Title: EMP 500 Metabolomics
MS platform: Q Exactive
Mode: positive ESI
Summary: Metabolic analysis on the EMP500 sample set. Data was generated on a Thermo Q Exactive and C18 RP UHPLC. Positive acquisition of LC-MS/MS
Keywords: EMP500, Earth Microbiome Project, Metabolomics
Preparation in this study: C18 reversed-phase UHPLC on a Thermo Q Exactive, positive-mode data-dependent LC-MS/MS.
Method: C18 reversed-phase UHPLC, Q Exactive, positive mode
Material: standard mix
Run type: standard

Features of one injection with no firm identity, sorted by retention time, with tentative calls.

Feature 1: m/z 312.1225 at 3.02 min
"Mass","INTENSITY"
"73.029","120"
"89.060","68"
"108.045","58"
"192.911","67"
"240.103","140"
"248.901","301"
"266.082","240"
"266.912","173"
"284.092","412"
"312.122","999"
C18H18NO4+; most likely C18H17NO4 as [M+H]+. No structure assigned. This scan alone may not settle the call. Confidence 0.84.
Annotated peaks: 73.029 C3H5O2+; 108.045 C6H6NO+; 240.103 C15H14NO2+ (C3H4O2 lost); 266.082 C16H12NO3+ (C2H6O lost); 284.092 C16H14NO4+ (C2H4 lost); 312.122 precursor

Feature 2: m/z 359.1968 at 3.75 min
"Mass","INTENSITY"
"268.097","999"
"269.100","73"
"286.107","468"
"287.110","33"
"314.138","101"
Best ion formula, uncertain: C20H27N2O4+. Some main peaks are unassigned, so the spectrum may be mixed.

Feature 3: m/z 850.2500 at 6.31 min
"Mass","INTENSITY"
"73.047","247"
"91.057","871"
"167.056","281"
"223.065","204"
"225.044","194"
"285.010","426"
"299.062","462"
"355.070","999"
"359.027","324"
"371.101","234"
Likely siloxane background ion. Confidence 0.95.

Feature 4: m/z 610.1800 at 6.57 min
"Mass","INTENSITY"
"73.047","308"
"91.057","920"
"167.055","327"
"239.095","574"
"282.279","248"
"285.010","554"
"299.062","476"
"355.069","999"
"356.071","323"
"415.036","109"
Likely siloxane background ion. Confidence 0.95.

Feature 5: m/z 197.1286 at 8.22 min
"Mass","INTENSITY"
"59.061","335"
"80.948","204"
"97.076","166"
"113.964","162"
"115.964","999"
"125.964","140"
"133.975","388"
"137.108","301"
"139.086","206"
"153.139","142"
Neutral losses: CO2 to 153.139, C2H4O2 to 137.108. By mass alone: 153.139 C9H17N2+, 137.108 C8H13N2+, 97.076 C5H9N2+, 59.061 C2H7N2+.
